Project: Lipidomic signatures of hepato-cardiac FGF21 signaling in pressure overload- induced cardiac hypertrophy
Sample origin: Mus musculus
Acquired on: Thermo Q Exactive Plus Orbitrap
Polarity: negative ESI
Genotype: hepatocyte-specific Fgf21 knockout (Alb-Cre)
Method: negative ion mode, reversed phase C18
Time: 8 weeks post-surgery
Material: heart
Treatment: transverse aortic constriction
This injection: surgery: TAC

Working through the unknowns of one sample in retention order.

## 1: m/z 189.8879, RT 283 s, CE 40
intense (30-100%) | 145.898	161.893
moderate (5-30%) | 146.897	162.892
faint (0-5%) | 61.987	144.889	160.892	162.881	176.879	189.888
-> Likely inorganic or metal-containing ion. Estimated probability 0.80.

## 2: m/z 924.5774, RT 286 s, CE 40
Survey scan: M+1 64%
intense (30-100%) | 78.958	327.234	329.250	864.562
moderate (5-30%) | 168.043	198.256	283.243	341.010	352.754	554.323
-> Tentatively the lipid PC 44:11 (C52H82NO8P, [M+HCOO]-). Estimated probability 0.54.
Annotated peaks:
- 168.043 C4H11NO4P-
- 283.243 C21H31-
- 327.234 C22H31O2-

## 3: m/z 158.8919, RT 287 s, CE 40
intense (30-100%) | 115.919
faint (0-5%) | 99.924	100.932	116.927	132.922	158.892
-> Likely inorganic or metal-containing ion. Estimated probability 0.80. The spectrum may be mixed.

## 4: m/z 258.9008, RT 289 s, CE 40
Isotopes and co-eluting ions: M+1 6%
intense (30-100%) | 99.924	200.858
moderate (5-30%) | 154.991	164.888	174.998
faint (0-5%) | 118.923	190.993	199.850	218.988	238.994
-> Likely inorganic or metal-containing ion. Estimated probability 0.80.

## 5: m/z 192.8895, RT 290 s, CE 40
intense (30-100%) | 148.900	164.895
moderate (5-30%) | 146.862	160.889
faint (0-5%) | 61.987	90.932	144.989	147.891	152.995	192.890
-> Likely inorganic or metal-containing ion. Estimated probability 0.80.

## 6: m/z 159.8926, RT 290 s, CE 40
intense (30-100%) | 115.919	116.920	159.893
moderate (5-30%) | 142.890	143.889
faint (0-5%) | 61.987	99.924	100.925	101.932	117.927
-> Likely inorganic or metal-containing ion. Estimated probability 0.80.

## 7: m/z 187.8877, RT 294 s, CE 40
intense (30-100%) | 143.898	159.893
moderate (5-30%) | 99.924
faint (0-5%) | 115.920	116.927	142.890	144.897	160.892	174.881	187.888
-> Likely inorganic or metal-containing ion. Estimated probability 0.80.

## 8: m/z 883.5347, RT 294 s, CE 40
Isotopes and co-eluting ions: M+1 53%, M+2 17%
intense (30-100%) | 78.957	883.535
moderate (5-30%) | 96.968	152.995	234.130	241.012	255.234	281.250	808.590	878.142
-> Tentative composition C47H80O13P-.

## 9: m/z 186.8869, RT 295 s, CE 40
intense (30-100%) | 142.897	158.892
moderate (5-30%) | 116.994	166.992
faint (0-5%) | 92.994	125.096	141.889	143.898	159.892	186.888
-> Likely inorganic or metal-containing ion. Estimated probability 0.80.

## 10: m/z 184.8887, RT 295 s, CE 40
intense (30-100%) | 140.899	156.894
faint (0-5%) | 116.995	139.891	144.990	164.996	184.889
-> Likely inorganic or metal-containing ion. Estimated probability 0.80.

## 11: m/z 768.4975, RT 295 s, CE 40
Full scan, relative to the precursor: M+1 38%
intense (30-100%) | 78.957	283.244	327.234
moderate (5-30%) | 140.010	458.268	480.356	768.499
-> Probably PE O-40:10, C45H72NO7P, as [M-H]-. Estimated probability 0.83.
Annotated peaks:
- 283.244 C21H31-
- 327.234 C22H31O2-
- 458.268 C23H41NO6P-
- 768.499 C45H71NO7P- (precursor)

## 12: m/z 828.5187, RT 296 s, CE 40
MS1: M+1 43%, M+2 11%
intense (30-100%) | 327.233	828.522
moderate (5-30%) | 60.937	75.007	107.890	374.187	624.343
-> Probably PE 42:9;O, C47H76NO9P, as [M-H]-. A better scan would help confirm this. Estimated probability 0.79.
Annotated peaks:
- 327.233 C22H31O2-
- 374.187 C18H31O6P-•
- 624.343 C33H53O9P-•
- 828.522 C47H75NO9P- (precursor)

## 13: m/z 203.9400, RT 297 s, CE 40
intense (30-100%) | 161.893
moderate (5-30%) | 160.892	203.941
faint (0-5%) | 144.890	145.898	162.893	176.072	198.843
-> Likely inorganic or metal-containing ion. Estimated probability 0.80.

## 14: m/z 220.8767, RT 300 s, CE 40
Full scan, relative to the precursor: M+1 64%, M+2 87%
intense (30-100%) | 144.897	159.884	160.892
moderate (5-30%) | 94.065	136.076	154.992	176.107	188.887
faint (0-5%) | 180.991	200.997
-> Likely inorganic or metal-containing ion. Estimated probability 0.80.

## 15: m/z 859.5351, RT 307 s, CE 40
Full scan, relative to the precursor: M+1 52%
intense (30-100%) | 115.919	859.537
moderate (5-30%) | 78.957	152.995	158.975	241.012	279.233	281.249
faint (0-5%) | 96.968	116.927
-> Ion formula C45H80O13P-; adduct and structure open. Much of the strong signal is not assigned to this ion.
